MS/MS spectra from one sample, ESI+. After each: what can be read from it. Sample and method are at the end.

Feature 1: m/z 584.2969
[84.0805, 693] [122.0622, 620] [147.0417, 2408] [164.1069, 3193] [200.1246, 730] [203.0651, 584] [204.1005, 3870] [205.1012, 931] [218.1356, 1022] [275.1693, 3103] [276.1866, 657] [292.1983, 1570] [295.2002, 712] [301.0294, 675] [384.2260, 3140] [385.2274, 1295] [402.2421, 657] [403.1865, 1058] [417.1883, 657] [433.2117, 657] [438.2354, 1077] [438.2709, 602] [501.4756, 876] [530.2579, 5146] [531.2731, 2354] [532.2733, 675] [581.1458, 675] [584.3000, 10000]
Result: Mass differences fit C6H10O4 to 438.2354. By mass alone: 84.0805 C5H10N+. Formula: undetermined. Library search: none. Retention 2.9 min.

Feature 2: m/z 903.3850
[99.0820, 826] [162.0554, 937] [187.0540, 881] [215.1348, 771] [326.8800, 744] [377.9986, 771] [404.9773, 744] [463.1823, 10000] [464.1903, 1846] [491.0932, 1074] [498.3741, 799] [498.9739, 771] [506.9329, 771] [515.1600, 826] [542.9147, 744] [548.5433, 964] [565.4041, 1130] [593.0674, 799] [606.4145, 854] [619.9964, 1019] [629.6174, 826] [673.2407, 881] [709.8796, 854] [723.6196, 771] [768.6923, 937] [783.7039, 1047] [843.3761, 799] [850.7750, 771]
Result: Tentative composition C48H56N4NaO12+. Another ion of the same compound would help confirm this. Retention 3.5 min.
Assigned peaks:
162.0554 C9H8NO2+
215.1348 C8H20N2NaO3+

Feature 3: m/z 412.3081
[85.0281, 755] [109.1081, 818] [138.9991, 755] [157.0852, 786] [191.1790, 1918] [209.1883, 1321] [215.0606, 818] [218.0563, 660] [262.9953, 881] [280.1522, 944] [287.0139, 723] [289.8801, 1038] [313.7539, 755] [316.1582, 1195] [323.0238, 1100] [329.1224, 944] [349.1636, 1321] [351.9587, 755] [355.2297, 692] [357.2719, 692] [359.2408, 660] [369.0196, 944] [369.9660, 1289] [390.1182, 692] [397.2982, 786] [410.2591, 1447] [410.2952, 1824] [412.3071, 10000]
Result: Tentative composition C23H42NO5+. This scan alone may not settle the call. Retention 5.2 min.

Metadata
Species: Homo sapiens
MS platform: impact
Preparation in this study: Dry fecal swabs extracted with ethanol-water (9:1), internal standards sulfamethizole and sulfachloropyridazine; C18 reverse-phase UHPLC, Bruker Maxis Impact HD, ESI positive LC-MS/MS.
This injection: material: feces; clinical group: healthy; extract: ethanol-water (9:1); time: day 12; method: C18 reverse phase, ESI positive, Maxis Impact HD
Project: Malawi Legume Study
